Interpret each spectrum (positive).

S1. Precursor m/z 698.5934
81.0706 39 C6H9+
83.0861 24 C6H11+
85.0653 12 C5H9O+
85.1018 33 C6H13+
89.0604 24
95.0496 5 C6H7O+
95.0861 65 C7H11+
97.1018 18 C7H13+
109.1015 27 C8H13+
111.1172 9 C8H15+
113.0602 12 C6H9O2+
117.0913 5 C6H13O2+
119.0861 5 C9H11+
121.1013 5 C9H13+
123.0809 6 C8H11O+
123.1171 13 C9H15+
133.0860 9
151.1482 5 C11H19+
239.2379 6 C16H31O+
397.2955 7 C23H41O5+
411.3098 19 C24H43O5+
425.3265 100 C25H45O5+
439.3421 29 C26H47O5+
453.3582 24 C27H49O5+
523.4703 16
537.4869 6 C34H65O4+ (C7H15NO3 lost)
551.5040 49 C35H67O4+ (C6H13NO3 lost)
565.5170 7
Result: C41H80NO7+; most likely C41H76O7 as [M+NH4]+. No structure assigned. Class: Glycerolipids. It comes off at 7.5 min.

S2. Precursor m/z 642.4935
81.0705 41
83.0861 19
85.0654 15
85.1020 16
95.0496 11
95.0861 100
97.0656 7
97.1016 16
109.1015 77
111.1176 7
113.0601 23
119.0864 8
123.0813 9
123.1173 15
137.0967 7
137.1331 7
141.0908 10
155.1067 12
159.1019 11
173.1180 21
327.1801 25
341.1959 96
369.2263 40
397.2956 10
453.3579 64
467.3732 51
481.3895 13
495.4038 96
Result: Candidate ion formulas, none certain: C36H68NO8+ (100% of fragment height). Under C36H68NO8+: peaks explained: 495.4038 C30H55O5+, 481.3895 C29H53O5+, 467.3732 C28H51O5+, 453.3579 C27H49O5+, 397.2956 C23H41O5+, 369.2263 C20H33O6+, 341.1959 C18H29O6+, 327.1801 C17H27O6+, 173.1180 C9H17O3+, 159.1019 C8H15O3+, 155.1067 C9H15O2+, 141.0908 C8H13O2+, 137.1331 C10H17+, 137.0967 C9H13O+, 123.1173 C9H15+, 123.0813 C8H11O+, 119.0864 C9H11+, 113.0601 C6H9O2+, 111.1176 C8H15+, 109.1015 C8H13+, 97.1016 C7H13+, 97.0656 C6H9O+, 95.0861 C7H11+, 95.0496 C6H7O+, 85.1020 C6H13+, 85.0654 C5H9O+, 83.0861 C6H11+, 81.0705 C6H9+. It comes off at 7.5 min.

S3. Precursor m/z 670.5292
81.0705 47 C6H9+
83.0861 19 C6H11+
85.0655 12 C5H9O+
85.1018 17 C6H13+
95.0860 100 C7H11+
97.0652 9 C6H9O+
97.1017 18 C7H13+
109.1016 69 C8H13+
113.0598 9 C6H9O2+
119.0858 20 C9H11+
123.1169 19 C9H15+
133.1013 9 C10H13+
161.1322 8 C12H17+
173.1173 9 C9H17O3+
369.2255 11
397.2987 32
411.2714 14
411.3201 18
425.2859 19
425.3267 26 C25H45O5+
431.3533 12
439.3430 45 C26H47O5+
453.3611 12 C27H49O5+
467.3737 10 C28H51O5+
481.3880 44 C29H53O5+ (C9H19NO3 lost)
495.4019 26
523.4752 34 C33H63O4+ (C5H9NO4 lost)
537.4916 12 C34H65O4+ (C4H7NO4 lost)
Result: Tentative composition C38H72NO8+. This scan alone may not settle the call. It comes off at 7.5 min.

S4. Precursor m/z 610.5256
81.0705 4 C6H9+
83.0862 26 C6H11+
85.1018 82 C6H13+
87.0447 14 C4H7O2+
87.0810 12 C5H11O+
89.0603 100
97.1017 39 C7H13+
99.1173 12 C7H15+
103.0758 7 C5H11O2+
111.1172 23 C8H15+
113.1328 7 C8H17+
117.0913 21 C6H13O2+
125.1328 11 C9H17+
127.1482 5 C9H19+
131.0705 3
131.1068 17 C7H15O2+
133.0860 11
141.1638 5 C10H21+
147.1017 4 C7H15O3+
175.1329 14 C9H19O3+
191.1278 5 C9H19O4+
211.2423 9 C15H31+
255.2682 11 C17H35O+
285.2788 20 C18H37O2+
299.2942 9 C19H39O2+
343.3208 47
401.3621 6
593.5005 3
Result: Tentative composition C33H72NO8+. It comes off at 7.6 min.
Structure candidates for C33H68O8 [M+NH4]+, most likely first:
CCCCCCCCCCCCCCOCC(C)OCC(C)OCC(C)OCC(C)OCC(C)OCCOCCO (11%)
CCCCCCCCCCCCCCOCCOCCOC(C)COC(C)COC(C)COC(C)COC(C)CO (in silico) (3%)
other (86%)

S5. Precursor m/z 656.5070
81.0705 30 C6H9+
83.0861 14 C6H11+
85.0654 10 C5H9O+
85.1018 12 C6H13+
89.0603 8
93.0705 4
95.0861 54 C7H11+
97.1016 9 C7H13+
109.1016 87 C8H13+
113.0601 4 C6H9O2+
119.0859 8 C9H11+
123.1170 7 C9H15+
137.0965 6 C9H13O+
155.1067 12 C9H15O2+
173.1173 22 C9H17O3+
239.2366 4 C16H31O+
355.2122 5 C19H31O6+
369.2273 19 C20H33O6+
383.2426 95 C21H35O6+
397.2987 7
411.3185 6
425.3263 10 C25H45O5+
439.3369 8
453.3580 8 C27H49O5+
467.3732 100 C28H51O5+ (C9H19NO3 lost)
481.3891 21 C29H53O5+ (C8H17NO3 lost)
495.4024 7
509.4165 17
Result: Tentative composition C37H70NO8+. This scan alone may not settle the call. It comes off at 7.5 min.
Structure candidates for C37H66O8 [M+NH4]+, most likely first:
Bullatalicin, CCCCCCCCCCC(O)C1CCC(C(O)CCC(O)C2CCC(CCCCCCCC(O)CC3=CC(C)OC3=O)O2)O1 (13%)
other (87%)

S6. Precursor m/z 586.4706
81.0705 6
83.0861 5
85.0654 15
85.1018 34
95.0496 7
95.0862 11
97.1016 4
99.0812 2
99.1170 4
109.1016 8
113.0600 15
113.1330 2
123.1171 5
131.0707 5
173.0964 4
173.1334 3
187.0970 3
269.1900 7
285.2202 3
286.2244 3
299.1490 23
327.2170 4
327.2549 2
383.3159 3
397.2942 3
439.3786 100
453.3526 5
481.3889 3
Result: Candidate ion formulas, none certain: C33H64NO7+ (97% of fragment height). Fragments with one fitting formula: 109.1016 C8H13+, 95.0862 C7H11+, 95.0496 C6H7O+, 85.1018 C6H13+, 85.0654 C5H9O+, 83.0861 C6H11+, 81.0705 C6H9+. It comes off at 7.6 min.

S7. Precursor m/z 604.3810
87.0446 38 C4H7O2+
95.0860 1
121.0650 15 C8H9O+
123.0803 1
161.0961 1
163.0754 12 C10H11O2+
173.1325 3
177.1275 100 C12H17O+
207.1016 62 C12H15O3+
219.1383 7 C14H19O2+
263.1641 69 C16H23O3+
475.2333 4
Result: [M+NH4]+ of C34H50O8, probably Cc1cc(CCC(=O)OCCOCCOCCOC(=O)CCc2cc(C)c(O)c(C(C)(C)C)c2)cc(C(C)(C)C)c1O. Class: Benzene and substituted derivatives. It comes off at 7.5 min.
Structure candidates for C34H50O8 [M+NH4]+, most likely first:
Cc1cc(CCC(=O)OCCOCCOCCOC(=O)CCc2cc(C)c(O)c(C(C)(C)C)c2)cc(C(C)(C)C)c1O (85%)
other (15%)

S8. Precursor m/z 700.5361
79.0550 4 C6H7+
81.0705 15 C6H9+
83.0861 17 C6H11+
85.1017 10 C6H13+
95.0861 21 C7H11+
97.1017 38 C7H13+
107.0860 12 C8H11+
109.1016 53 C8H13+
111.0808 4 C7H11O+
123.1171 6 C9H15+
125.0963 48 C8H13O+
135.0808 5 C9H11O+
153.0913 6 C9H13O2+
155.1064 6 C9H15O2+
171.1018 11 C9H15O3+
173.1174 13 C9H17O3+
173.1328 8 C13H17+
185.0806 4 C9H13O4+
189.1122 43 C9H17O4+
227.1278 100 C12H19O4+
341.3061 4 C21H41O3+
381.2272 29 C21H33O6+
399.2379 65 C21H35O7+
495.4045 47 C30H55O5+
509.4190 5 C31H57O5+ (C8H17NO4 lost)
511.3997 40 C30H55O6+ (C9H19NO3 lost)
537.4451 6
665.4988 25 C39H69O8+ (H2O + NH3 lost)
Result: Tentative composition C39H74NO9+. It comes off at 7.6 min.

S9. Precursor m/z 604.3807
81.0704 1
87.0446 33 C4H7O2+
95.0863 2
109.1016 1
121.0651 17 C8H9O+
123.0806 1
161.0962 1
163.0755 10 C10H11O2+
173.1328 2
177.1275 100 C12H17O+
207.1017 56 C12H15O3+
219.1381 7 C14H19O2+
219.1741 1
263.1642 59 C16H23O3+
475.2318 3
Result: [M+NH4]+ of C34H50O8, probably Cc1cc(CCC(=O)OCCOCCOCCOC(=O)CCc2cc(C)c(O)c(C(C)(C)C)c2)cc(C(C)(C)C)c1O. Class: Benzene and substituted derivatives. It comes off at 7.6 min.
Structure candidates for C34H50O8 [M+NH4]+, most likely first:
Cc1cc(CCC(=O)OCCOCCOCCOC(=O)CCc2cc(C)c(O)c(C(C)(C)C)c2)cc(C(C)(C)C)c1O (85%)
other (15%)

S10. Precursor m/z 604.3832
81.0704 1
87.0447 35 C4H7O2+
95.0860 2
97.0653 1
107.0859 1
109.1016 1
121.0651 16 C8H9O+
123.1173 1
161.0956 2
163.0755 11 C10H11O2+
173.1327 4
177.1275 100 C12H17O+
207.1017 61 C12H15O3+
219.1381 7 C14H19O2+
263.1642 68 C16H23O3+
365.3198 1
383.3305 1
475.2329 3
Result: [M+NH4]+ of C34H50O8, probably Cc1cc(CCC(=O)OCCOCCOCCOC(=O)CCc2cc(C)c(O)c(C(C)(C)C)c2)cc(C(C)(C)C)c1O. Class: Benzene and substituted derivatives. It comes off at 7.5 min.
Structure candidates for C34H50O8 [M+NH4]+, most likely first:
Cc1cc(CCC(=O)OCCOCCOCCOC(=O)CCc2cc(C)c(O)c(C(C)(C)C)c2)cc(C(C)(C)C)c1O (84%)
other (16%)

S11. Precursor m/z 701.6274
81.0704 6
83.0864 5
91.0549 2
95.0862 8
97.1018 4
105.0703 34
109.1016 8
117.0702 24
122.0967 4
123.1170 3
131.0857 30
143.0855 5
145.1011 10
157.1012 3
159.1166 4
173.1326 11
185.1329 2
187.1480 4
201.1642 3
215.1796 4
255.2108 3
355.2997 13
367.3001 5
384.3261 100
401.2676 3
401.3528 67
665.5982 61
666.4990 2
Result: Fragments with one fitting formula: 173.1326 C13H17+, 145.1011 C11H13+, 131.0857 C10H11+, 117.0702 C9H9+, 109.1016 C8H13+, 105.0703 C8H9+, 95.0862 C7H11+, 83.0864 C6H11+, 81.0704 C6H9+. It comes off at 7.5 min.

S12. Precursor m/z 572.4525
81.0705 11 C6H9+
83.0861 8 C6H11+
85.0654 2
85.1017 8 C6H13+
89.0603 2
91.0548 2
93.0704 2
95.0860 16 C7H11+
97.1017 4
99.0808 1
109.1015 67 C8H13+
111.0807 3
111.1171 1
119.0858 5 C9H11+
123.1171 4
137.0961 4 C9H13O+
137.1324 2
155.1066 10 C9H15O2+
173.1173 23 C9H17O3+
239.2369 5 C16H31O+
299.1853 100 C16H27O5+
327.2169 1
383.3156 60 C23H43O4+ (C9H19NO3 lost)
397.3319 1
425.3692 1
439.3396 1
467.3732 60 C28H51O5+ (C4H11NO2 lost)
Result: Tentative composition C32H62NO7+. It comes off at 7.5 min.

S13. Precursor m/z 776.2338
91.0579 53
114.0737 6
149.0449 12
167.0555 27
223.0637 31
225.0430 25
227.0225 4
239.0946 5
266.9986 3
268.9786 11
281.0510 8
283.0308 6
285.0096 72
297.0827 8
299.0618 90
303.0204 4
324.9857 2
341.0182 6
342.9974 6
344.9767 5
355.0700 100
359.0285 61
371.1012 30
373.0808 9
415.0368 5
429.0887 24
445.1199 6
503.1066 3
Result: Reads as siloxane background ion. It comes off at 7.5 min.

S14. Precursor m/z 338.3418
81.0705 22 C6H9+
83.0861 38 C6H11+
85.1018 10 C6H13+
86.0606 6 C4H8NO+
93.0704 9 C7H9+
95.0860 26 C7H11+
97.0653 11 C6H9O+
97.1016 36 C7H13+
100.0761 11 C5H10NO+
107.0859 10 C8H11+
109.1015 17 C8H13+
111.0808 11 C7H11O+
111.1172 18 C8H15+
114.0916 14 C6H12NO+
121.1014 17 C9H13+
123.1170 10 C9H15+
125.0963 7 C8H13O+
125.1327 7 C9H17+
128.1071 8 C7H14NO+
135.1169 20 C10H15+
139.1118 5 C9H15O+ (C13H29N lost)
149.1326 15 C11H17+ (C11H27NO lost)
163.1480 8 C12H19+ (C10H25NO lost)
177.1641 5 C13H21+ (C9H23NO lost)
256.2636 21 C16H34NO+ (C6H10 lost)
303.3044 24 C22H39+ (H2O + NH3 lost)
321.3152 30 C22H41O+ (NH3 lost)
338.3418 100 precursor
Result: C22H44NO+; most likely C22H43NO as [M+H]+. No structure assigned. Class: Fatty Acyls. It comes off at 7.5 min.

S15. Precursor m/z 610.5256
81.0705 4
83.0862 15 C6H11+
85.1018 60 C6H13+
87.0447 12 C4H7O2+
87.0811 7 C5H11O+
89.0603 100
95.0861 4
97.1017 23 C7H13+
99.1172 7 C7H15+
111.1173 14 C8H15+
113.1329 5 C8H17+
117.0913 18 C6H13O2+
125.1328 6 C9H17+
127.1484 4
129.0914 3
131.1069 18 C7H15O2+
133.0860 9
141.1638 4 C10H21+
147.1019 5 C7H15O3+
175.1331 10 C9H19O3+
191.1281 5 C9H19O4+
211.2420 7 C15H31+
255.2685 6 C17H35O+
285.2788 18 C18H37O2+
299.2935 5
343.3207 33
401.3613 3
593.5015 3
Result: Tentative composition C33H72NO8+. It comes off at 7.5 min.
Structure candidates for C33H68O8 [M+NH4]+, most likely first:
CCCCCCCCCCCCCCOCC(C)OCC(C)OCC(C)OCC(C)OCC(C)OCCOCCO (11%)
CCCCCCCCCCCCCCOCCOCCOC(C)COC(C)COC(C)COC(C)COC(C)CO (in silico) (3%)
other (86%)

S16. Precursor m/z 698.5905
81.0705 40 C6H9+
83.0862 27 C6H11+
85.0654 14 C5H9O+
85.1018 51 C6H13+
87.0446 6 C4H7O2+
89.0603 47
95.0496 6 C6H7O+
95.0861 65 C7H11+
97.1018 26 C7H13+
109.1016 29 C8H13+
111.1172 12 C8H15+
113.0601 12 C6H9O2+
117.0913 17 C6H13O2+
123.1173 12 C9H15+
125.1329 7 C9H17+
133.0861 14
137.1327 6 C10H17+
175.1328 6 C9H19O3+
343.3213 8 C21H43O3+
397.2955 6 C23H41O5+
411.3106 21 C24H43O5+
425.3261 100 C25H45O5+
439.3419 32 C26H47O5+
453.3564 24
523.4716 19 C33H63O4+ (C8H17NO3 lost)
537.4876 9 C34H65O4+ (C7H15NO3 lost)
551.5038 62 C35H67O4+ (C6H13NO3 lost)
565.5172 6
Result: C41H80NO7+; most likely C41H76O7 as [M+NH4]+. No structure assigned. Class: Glycerolipids. It comes off at 7.5 min.

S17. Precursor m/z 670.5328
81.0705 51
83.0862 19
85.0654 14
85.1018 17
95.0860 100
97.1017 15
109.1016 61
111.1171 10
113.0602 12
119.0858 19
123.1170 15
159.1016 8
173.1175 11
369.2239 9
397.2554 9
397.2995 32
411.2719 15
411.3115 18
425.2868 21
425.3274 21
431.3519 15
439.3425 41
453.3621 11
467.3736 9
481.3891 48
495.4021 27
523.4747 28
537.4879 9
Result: Fragments with one fitting formula: 123.1170 C9H15+, 119.0858 C9H11+, 113.0602 C6H9O2+, 111.1171 C8H15+, 109.1016 C8H13+, 97.1017 C7H13+, 95.0860 C7H11+, 85.1018 C6H13+, 85.0654 C5H9O+, 83.0862 C6H11+, 81.0705 C6H9+. It comes off at 7.5 min.

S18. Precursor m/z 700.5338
81.0705 12 C6H9+
83.0861 14 C6H11+
85.1018 7 C6H13+
93.0705 4
95.0861 18 C7H11+
97.1017 36 C7H13+
107.0860 9 C8H11+
109.1016 46 C8H13+
111.0808 4
119.0857 5 C9H11+
123.1170 5 C9H15+
125.0963 45 C8H13O+
135.0805 6 C9H11O+
153.0911 5 C9H13O2+
155.1067 6 C9H15O2+
171.1018 10 C9H15O3+
173.1173 12 C9H17O3+
173.1325 4
189.1122 43 C9H17O4+
227.1278 100 C12H19O4+
229.1433 4 C12H21O4+
341.3047 5 C21H41O3+
381.2272 32 C21H33O6+
399.2379 67 C21H35O7+
495.4044 40 C30H55O5+
511.3997 37 C30H55O6+ (C9H19NO3 lost)
537.4428 3
665.4985 27 C39H69O8+ (H2O + NH3 lost)
Result: Tentative composition C39H74NO9+. It comes off at 7.6 min.

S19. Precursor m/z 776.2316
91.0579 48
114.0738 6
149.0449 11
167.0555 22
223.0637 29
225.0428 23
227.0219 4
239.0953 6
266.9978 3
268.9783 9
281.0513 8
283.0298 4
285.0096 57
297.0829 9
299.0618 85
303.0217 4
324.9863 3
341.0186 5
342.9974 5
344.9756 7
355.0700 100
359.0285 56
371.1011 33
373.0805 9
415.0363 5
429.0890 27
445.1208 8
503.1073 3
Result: Reads as siloxane background ion. It comes off at 7.6 min.

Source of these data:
Instrument: Q Exactive
Run type: blank
Dataset: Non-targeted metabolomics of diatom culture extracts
